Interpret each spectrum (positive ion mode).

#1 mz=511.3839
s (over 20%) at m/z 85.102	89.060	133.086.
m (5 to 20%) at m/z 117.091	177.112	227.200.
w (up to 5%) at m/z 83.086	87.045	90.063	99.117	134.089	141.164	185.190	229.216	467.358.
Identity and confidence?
Tentative composition C26H55O9+. RT = 314 s.
Structure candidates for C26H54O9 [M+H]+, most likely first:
  CCCCCCCCCCOCCOCCOCCOCCOCCOCCOCCOCCO (0.32)
  CC(C)CCCCCCCOCCOCCOCCOCCOCCOCCOCCOCCO (0.03)
  something else (0.65)
Peak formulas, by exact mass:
  m/z 229.216 C14H29O2+
  m/z 227.200 C14H27O2+
  m/z 177.112 C8H17O4+
  m/z 133.086 C6H13O3+
  m/z 117.091 C6H13O2+
  m/z 89.060 C4H9O2+
  m/z 87.045 C4H7O2+
  m/z 85.102 C6H13+

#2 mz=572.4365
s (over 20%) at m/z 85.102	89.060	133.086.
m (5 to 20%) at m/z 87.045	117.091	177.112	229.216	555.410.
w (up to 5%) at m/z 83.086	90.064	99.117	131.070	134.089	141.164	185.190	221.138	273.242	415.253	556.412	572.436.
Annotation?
Tentatively CCCCCCCCCCOCCOCCOCCOCCOCCOCCOCCOCCOCCO or a related isomer (C28H58O10, [M+NH4]+). RT = 313 s.
Structure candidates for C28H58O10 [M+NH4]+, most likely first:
  CCCCCCCCCCOCCOCCOCCOCCOCCOCCOCCOCCOCCO (0.46)
  CC(C)CCCCCCCOCCOCCOCCOCCOCCOCCOCCOCCOCCO (0.04)
  something else (0.50)
Peak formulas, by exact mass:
  m/z 572.436 C28H62NO10+ (precursor)
  m/z 555.410 C28H59O10+ (loss of NH3)
  m/z 273.242 C16H33O3+
  m/z 229.216 C14H29O2+
  m/z 177.112 C8H17O4+
  m/z 133.086 C6H13O3+
  m/z 117.091 C6H13O2+
  m/z 89.060 C4H9O2+
  m/z 87.045 C4H7O2+
  m/z 85.102 C6H13+

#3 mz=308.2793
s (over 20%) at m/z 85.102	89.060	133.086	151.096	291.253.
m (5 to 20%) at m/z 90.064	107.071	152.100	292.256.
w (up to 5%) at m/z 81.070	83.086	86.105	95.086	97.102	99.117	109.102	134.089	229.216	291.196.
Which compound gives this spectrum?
Tentatively 2-[2-(2-decoxyethoxy)ethoxy]ethanol, CCCCCCCCCCOCCOCCOCCO or a related isomer (C16H34O4, [M+NH4]+). RT = 316 s.
Structure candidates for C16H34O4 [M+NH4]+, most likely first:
  2-[2-(2-decoxyethoxy)ethoxy]ethanol, CCCCCCCCCCOCCOCCOCCO (0.56)
  2-[2-[2-(8-methylnonoxy)ethoxy]ethoxy]ethanol, CC(C)CCCCCCCOCCOCCOCCO (0.11)
  something else (0.33)
Peak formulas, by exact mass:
  m/z 291.253 C16H35O4+ (loss of NH3)
  m/z 151.096 C6H15O4+ (loss of C10H23N)
  m/z 107.071 C4H11O3+
  m/z 85.102 C6H13+

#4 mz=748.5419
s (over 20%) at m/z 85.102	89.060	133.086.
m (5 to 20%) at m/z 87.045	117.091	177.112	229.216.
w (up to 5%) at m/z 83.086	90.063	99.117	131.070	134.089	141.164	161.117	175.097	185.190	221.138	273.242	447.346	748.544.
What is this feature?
Tentatively CCCCCCCCCCOCCOCCOCCOCCOCCOCCOCCOCCOCCOCCOCCOCCOCCO or a related isomer (C36H74O14, [M+NH4]+). Likely class: Organooxygen compounds. A better scan would help confirm this. RT = 311 s.
Structure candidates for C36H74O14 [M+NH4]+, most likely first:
  CCCCCCCCCCOCCOCCOCCOCCOCCOCCOCCOCCOCCOCCOCCOCCOCCO (0.54)
  something else (0.46)
Peak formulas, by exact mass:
  m/z 748.544 C36H78NO14+ (precursor)
  m/z 273.242 C16H33O3+
  m/z 229.216 C14H29O2+
  m/z 177.112 C8H17O4+
  m/z 133.086 C6H13O3+
  m/z 131.070 C6H11O3+
  m/z 117.091 C6H13O2+
  m/z 89.060 C4H9O2+
  m/z 87.045 C4H7O2+
  m/z 85.102 C6H13+

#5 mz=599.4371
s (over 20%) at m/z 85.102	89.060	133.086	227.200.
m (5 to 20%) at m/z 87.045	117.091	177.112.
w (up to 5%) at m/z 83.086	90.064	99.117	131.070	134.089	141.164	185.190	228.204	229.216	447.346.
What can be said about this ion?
Tentatively CCCCCCCCCCOCCOCCOCCOCCOCCOCCOCCOCCOCCOCCO or a related isomer (C30H62O11, [M+H]+). A better scan would help confirm this. RT = 314 s.
Structure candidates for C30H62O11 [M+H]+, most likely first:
  CCCCCCCCCCOCCOCCOCCOCCOCCOCCOCCOCCOCCOCCO (0.53)
  CCCCCCC(CCC)OCCOCCOCCOCCOCCOCCOCCOCCOCCOCCO (0.03)
  something else (0.44)
Peak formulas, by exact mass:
  m/z 227.200 C14H27O2+
  m/z 177.112 C8H17O4+
  m/z 133.086 C6H13O3+
  m/z 117.091 C6H13O2+
  m/z 89.060 C4H9O2+
  m/z 87.045 C4H7O2+
  m/z 85.102 C6H13+

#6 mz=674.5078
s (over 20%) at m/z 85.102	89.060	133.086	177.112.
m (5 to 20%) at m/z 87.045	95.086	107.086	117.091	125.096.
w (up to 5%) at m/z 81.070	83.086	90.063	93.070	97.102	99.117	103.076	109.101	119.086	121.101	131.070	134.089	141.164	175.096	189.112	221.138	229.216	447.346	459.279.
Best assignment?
Ion C33H72NO12+, likely [M+NH4]+ of C33H68O12; structure open. A better scan would help confirm this. RT = 320 s.
Structure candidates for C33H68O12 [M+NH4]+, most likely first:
  CCCCCCCCCCCOCCOCCOCCOCCOCCOCCOCCOCCOCCOCCOCCO (0.43)
  something else (0.57)
Peak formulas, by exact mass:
  m/z 459.279 C20H43O11+
  m/z 177.112 C8H17O4+
  m/z 133.086 C6H13O3+
  m/z 131.070 C6H11O3+
  m/z 117.091 C6H13O2+
  m/z 109.101 C8H13+
  m/z 107.086 C8H11+
  m/z 103.076 C5H11O2+
  m/z 95.086 C7H11+
  m/z 89.060 C4H9O2+
  m/z 87.045 C4H7O2+
  m/z 85.102 C6H13+
  m/z 83.086 C6H11+
  m/z 81.070 C6H9+

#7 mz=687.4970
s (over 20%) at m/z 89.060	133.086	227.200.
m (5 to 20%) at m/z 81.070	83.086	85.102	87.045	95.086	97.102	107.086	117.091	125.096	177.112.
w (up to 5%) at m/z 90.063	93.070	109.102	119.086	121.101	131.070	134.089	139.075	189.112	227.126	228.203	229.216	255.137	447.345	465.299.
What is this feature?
Tentative composition C34H67N6O8+. The call may need more than this one scan. RT = 313 s.
Peak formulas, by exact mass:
  m/z 255.137 C17H19O2+
  m/z 227.200 C14H27O2+
  m/z 227.126 C8H15N6O2+
  m/z 189.112 C9H17O4+
  m/z 117.091 C6H13O2+
  m/z 109.102 C8H13+
  m/z 107.086 C8H11+
  m/z 97.102 C7H13+
  m/z 95.086 C7H11+
  m/z 87.045 C4H7O2+
  m/z 85.102 C6H13+
  m/z 83.086 C6H11+
  m/z 81.070 C6H9+

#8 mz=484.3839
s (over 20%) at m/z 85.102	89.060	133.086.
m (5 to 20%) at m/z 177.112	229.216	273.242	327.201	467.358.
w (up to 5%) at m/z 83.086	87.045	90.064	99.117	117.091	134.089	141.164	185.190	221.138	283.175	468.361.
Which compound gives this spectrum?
Tentatively CCCCCCCCCCOCCOCCOCCOCCOCCOCCOCCO or a related isomer (C24H50O8, [M+NH4]+). RT = 315 s.
Structure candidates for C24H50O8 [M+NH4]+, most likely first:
  CCCCCCCCCCOCCOCCOCCOCCOCCOCCOCCO (0.40)
  something else (0.60)
Peak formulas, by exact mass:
  m/z 467.358 C24H51O8+ (loss of NH3)
  m/z 327.201 C14H31O8+ (loss of C10H23N)
  m/z 229.216 C14H29O2+
  m/z 185.190 C12H25O+
  m/z 177.112 C8H17O4+
  m/z 141.164 C10H21+
  m/z 133.086 C6H13O3+
  m/z 117.091 C6H13O2+
  m/z 89.060 C4H9O2+
  m/z 85.102 C6H13+

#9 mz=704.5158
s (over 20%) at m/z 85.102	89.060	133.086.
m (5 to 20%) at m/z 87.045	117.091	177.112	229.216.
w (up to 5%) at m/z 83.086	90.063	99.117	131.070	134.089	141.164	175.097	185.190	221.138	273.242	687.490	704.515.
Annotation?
Tentatively CCCCCCCCCCOCCOCCOCCOCCOCCOCCOCCOCCOCCOCCOCCOCCO or a related isomer (C34H70O13, [M+NH4]+). RT = 312 s.
Structure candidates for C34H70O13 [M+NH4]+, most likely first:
  CCCCCCCCCCOCCOCCOCCOCCOCCOCCOCCOCCOCCOCCOCCOCCO (0.54)
  something else (0.46)
Peak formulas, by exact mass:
  m/z 704.515 C34H74NO13+ (precursor)
  m/z 273.242 C16H33O3+
  m/z 229.216 C14H29O2+
  m/z 177.112 C8H17O4+
  m/z 133.086 C6H13O3+
  m/z 117.091 C6H13O2+
  m/z 89.060 C4H9O2+
  m/z 87.045 C4H7O2+
  m/z 85.102 C6H13+

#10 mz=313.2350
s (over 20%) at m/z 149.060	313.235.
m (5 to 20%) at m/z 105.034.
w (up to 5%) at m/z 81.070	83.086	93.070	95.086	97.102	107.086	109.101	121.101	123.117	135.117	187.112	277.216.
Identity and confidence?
Fragments with one fitting formula: 95.086 C7H11+, 81.070 C6H9+. Tentative formulas, best first: C16H34NaO4+, score 0.09. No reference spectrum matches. RT = 316 s

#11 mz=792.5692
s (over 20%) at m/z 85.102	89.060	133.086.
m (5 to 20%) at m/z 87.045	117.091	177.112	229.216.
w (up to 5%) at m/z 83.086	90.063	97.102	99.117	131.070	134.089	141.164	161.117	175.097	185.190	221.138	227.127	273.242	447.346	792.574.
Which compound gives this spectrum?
Tentatively CCCCCCCCCCOCCOCCOCCOCCOCCOCCOCCOCCOCCOCCOCCOCCOCCOCCO or a related isomer (C38H78O15, [M+NH4]+). Likely class: Organooxygen compounds. RT = 311 s.
Structure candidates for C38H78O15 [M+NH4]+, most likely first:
  CCCCCCCCCCOCCOCCOCCOCCOCCOCCOCCOCCOCCOCCOCCOCCOCCOCCO (0.69)
  something else (0.31)
Peak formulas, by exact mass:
  m/z 792.574 C38H82NO15+ (precursor)
  m/z 273.242 C16H33O3+
  m/z 229.216 C14H29O2+
  m/z 177.112 C8H17O4+
  m/z 133.086 C6H13O3+
  m/z 131.070 C6H11O3+
  m/z 117.091 C6H13O2+
  m/z 89.060 C4H9O2+
  m/z 87.045 C4H7O2+
  m/z 85.102 C6H13+

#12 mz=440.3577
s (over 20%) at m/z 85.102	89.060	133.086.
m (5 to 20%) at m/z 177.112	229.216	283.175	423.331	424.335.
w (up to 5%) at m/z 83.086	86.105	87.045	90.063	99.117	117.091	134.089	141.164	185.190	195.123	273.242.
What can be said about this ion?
Tentatively CCCCCCCCCCOCCOCCOCCOCCOCCOCCO or a related isomer (C22H46O7, [M+NH4]+). RT = 315 s.
Structure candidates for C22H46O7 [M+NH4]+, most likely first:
  CCCCCCCCCCOCCOCCOCCOCCOCCOCCO (0.28)
  CC(C)CCCCCCCOCCOCCOCCOCCOCCOCCO (0.06)
  something else (0.66)
Peak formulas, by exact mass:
  m/z 423.331 C22H47O7+ (loss of NH3)
  m/z 283.175 C12H27O7+ (loss of C10H23N)
  m/z 229.216 C14H29O2+
  m/z 177.112 C8H17O4+
  m/z 133.086 C6H13O3+
  m/z 89.060 C4H9O2+
  m/z 85.102 C6H13+

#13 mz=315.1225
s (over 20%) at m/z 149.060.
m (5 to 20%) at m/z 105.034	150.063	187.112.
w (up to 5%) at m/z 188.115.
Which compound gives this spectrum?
[M+H]+ of C18H18O5; probably Diethylene glycol dibenzoate, O=C(OCCOCCOC(=O)c1ccccc1)c1ccccc1 or a near isomer. RT = 309 s.
Structure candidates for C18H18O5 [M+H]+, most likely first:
  Diethylene glycol dibenzoate, O=C(OCCOCCOC(=O)c1ccccc1)c1ccccc1 (0.41)
  something else (0.59)
Peak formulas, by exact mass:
  m/z 187.112 C13H15O+ (loss of C5H4O4)
  m/z 149.060 C9H9O2+ (loss of C9H10O3)
  m/z 105.034 C7H5O+

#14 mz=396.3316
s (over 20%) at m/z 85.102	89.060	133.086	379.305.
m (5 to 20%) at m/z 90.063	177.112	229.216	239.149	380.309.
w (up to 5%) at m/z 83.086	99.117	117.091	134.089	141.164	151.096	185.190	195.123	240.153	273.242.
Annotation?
Tentatively 2-[2-[2-[2-(2-decoxyethoxy)ethoxy]ethoxy]ethoxy]ethanol, CCCCCCCCCCOCCOCCOCCOCCOCCO or a related isomer (C20H42O6, [M+NH4]+). RT = 315 s.
Structure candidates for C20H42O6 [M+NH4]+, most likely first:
  2-[2-[2-[2-(2-decoxyethoxy)ethoxy]ethoxy]ethoxy]ethanol, CCCCCCCCCCOCCOCCOCCOCCOCCO (0.40)
  CCCCC(C)CCCCOCCOCCOCCOCCOCCO (0.06)
  CCCCCCC(C)CCOCCOCCOCCOCCOCCO (0.05)
  CC(C)CCCCCCCOCCOCCOCCOCCOCCO (0.04)
  CCCCCC(C)CCCOCCOCCOCCOCCOCCO (0.04)
  something else (0.41)
Peak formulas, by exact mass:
  m/z 379.305 C20H43O6+ (loss of NH3)
  m/z 239.149 C10H23O6+ (loss of C10H23N)
  m/z 177.112 C8H17O4+
  m/z 133.086 C6H13O3+
  m/z 89.060 C4H9O2+
  m/z 85.102 C6H13+

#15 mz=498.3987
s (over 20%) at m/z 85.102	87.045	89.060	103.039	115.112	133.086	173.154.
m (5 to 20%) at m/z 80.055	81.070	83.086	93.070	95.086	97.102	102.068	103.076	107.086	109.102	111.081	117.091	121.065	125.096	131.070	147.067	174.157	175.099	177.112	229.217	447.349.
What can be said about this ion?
Ion C25H56NO8+, likely [M+NH4]+ of C25H52O8; structure open. A better scan would help confirm this. RT = 317 s.
Peak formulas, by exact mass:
  m/z 229.217 C14H29O2+
  m/z 177.112 C8H17O4+
  m/z 173.154 C10H21O2+
  m/z 133.086 C6H13O3+
  m/z 131.070 C6H11O3+
  m/z 121.065 C8H9O+
  m/z 117.091 C6H13O2+
  m/z 115.112 C7H15O+
  m/z 111.081 C7H11O+
  m/z 109.102 C8H13+
  m/z 107.086 C8H11+
  m/z 103.076 C5H11O2+
  m/z 103.039 C4H7O3+
  m/z 97.102 C7H13+
  m/z 95.086 C7H11+
  m/z 93.070 C7H9+
  m/z 89.060 C4H9O2+
  m/z 87.045 C4H7O2+
  m/z 85.102 C6H13+
  m/z 83.086 C6H11+
  m/z 81.070 C6H9+

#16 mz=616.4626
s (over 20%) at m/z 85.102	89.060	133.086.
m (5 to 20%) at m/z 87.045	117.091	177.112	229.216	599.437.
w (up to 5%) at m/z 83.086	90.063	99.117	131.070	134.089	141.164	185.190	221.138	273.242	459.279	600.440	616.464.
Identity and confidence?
Tentatively CCCCCCCCCCOCCOCCOCCOCCOCCOCCOCCOCCOCCOCCO or a related isomer (C30H62O11, [M+NH4]+). RT = 313 s.
Structure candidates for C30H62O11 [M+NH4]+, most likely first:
  CCCCCCCCCCOCCOCCOCCOCCOCCOCCOCCOCCOCCOCCO (0.46)
  something else (0.54)
Peak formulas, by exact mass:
  m/z 616.464 C30H66NO11+ (precursor)
  m/z 599.437 C30H63O11+ (loss of NH3)
  m/z 273.242 C16H33O3+
  m/z 229.216 C14H29O2+
  m/z 177.112 C8H17O4+
  m/z 133.086 C6H13O3+
  m/z 117.091 C6H13O2+
  m/z 89.060 C4H9O2+
  m/z 87.045 C4H7O2+
  m/z 85.102 C6H13+

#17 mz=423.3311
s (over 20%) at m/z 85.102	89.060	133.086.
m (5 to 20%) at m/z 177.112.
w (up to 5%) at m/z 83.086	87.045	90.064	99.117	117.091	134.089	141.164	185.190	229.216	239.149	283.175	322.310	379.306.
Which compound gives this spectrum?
Tentatively CCCCCCCCCCOCCOCCOCCOCCOCCOCCO or a related isomer (C22H46O7, [M+H]+). Likely class: Organooxygen compounds. RT = 315 s.
Structure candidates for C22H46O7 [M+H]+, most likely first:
  CCCCCCCCCCOCCOCCOCCOCCOCCOCCO (0.63)
  CCCCCC(CCC)COCCOCCOCCOCCOCCOCCO (0.05)
  something else (0.32)
Peak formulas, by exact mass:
  m/z 177.112 C8H17O4+
  m/z 133.086 C6H13O3+
  m/z 89.060 C4H9O2+
  m/z 85.102 C6H13+

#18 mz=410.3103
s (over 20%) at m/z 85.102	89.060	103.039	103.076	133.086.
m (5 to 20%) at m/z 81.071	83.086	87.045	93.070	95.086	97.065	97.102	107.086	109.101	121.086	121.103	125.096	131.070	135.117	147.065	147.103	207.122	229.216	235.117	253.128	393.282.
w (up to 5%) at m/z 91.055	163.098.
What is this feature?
Tentatively 2-[2-[2-[2-(2-decoxyethoxy)ethoxy]ethoxy]ethoxy]acetic acid, CCCCCCCCCCOCCOCCOCCOCCOCC(=O)O or a related isomer (C20H40O7, [M+NH4]+). RT = 317 s.
Structure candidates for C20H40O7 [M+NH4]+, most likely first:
  2-[2-[2-[2-(2-decoxyethoxy)ethoxy]ethoxy]ethoxy]acetic acid, CCCCCCCCCCOCCOCCOCCOCCOCC(=O)O (0.60)
  something else (0.40)
Peak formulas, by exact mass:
  m/z 253.128 C10H21O7+ (loss of C10H23N)
  m/z 229.216 C14H29O2+ (loss of C6H15NO5)
  m/z 207.122 C9H19O5+
  m/z 147.065 C6H11O4+
  m/z 135.117 C10H15+
  m/z 133.086 C6H13O3+
  m/z 131.070 C6H11O3+
  m/z 121.086 C5H13O3+
  m/z 109.101 C8H13+
  m/z 107.086 C8H11+
  m/z 103.076 C5H11O2+
  m/z 103.039 C4H7O3+
  m/z 97.102 C7H13+
  m/z 97.065 C6H9O+
  m/z 95.086 C7H11+
  m/z 93.070 C7H9+
  m/z 91.055 C7H7+
  m/z 89.060 C4H9O2+
  m/z 87.045 C4H7O2+
  m/z 85.102 C6H13+
  m/z 83.086 C6H11+
  m/z 81.071 C6H9+

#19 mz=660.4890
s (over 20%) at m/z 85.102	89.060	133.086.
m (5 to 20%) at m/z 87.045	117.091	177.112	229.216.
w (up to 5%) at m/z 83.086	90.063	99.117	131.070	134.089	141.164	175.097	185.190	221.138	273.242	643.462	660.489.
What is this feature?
Tentatively CCCCCCCCCCOCCOCCOCCOCCOCCOCCOCCOCCOCCOCCOCCO or a related isomer (C32H66O12, [M+NH4]+). RT = 313 s.
Structure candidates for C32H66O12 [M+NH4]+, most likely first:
  CCCCCCCCCCOCCOCCOCCOCCOCCOCCOCCOCCOCCOCCOCCO (0.59)
  something else (0.41)
Peak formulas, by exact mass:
  m/z 660.489 C32H70NO12+ (precursor)
  m/z 273.242 C16H33O3+
  m/z 229.216 C14H29O2+
  m/z 177.112 C8H17O4+
  m/z 133.086 C6H13O3+
  m/z 117.091 C6H13O2+
  m/z 89.060 C4H9O2+
  m/z 87.045 C4H7O2+
  m/z 85.102 C6H13+

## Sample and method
Source given for the study: environmental samples
Acquired on: Q-Exactive
Preparation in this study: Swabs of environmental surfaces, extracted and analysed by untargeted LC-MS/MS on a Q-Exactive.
Setting: human habitat
Material: environmental swab
Study: MS Human Habitat Group 2
MassIVE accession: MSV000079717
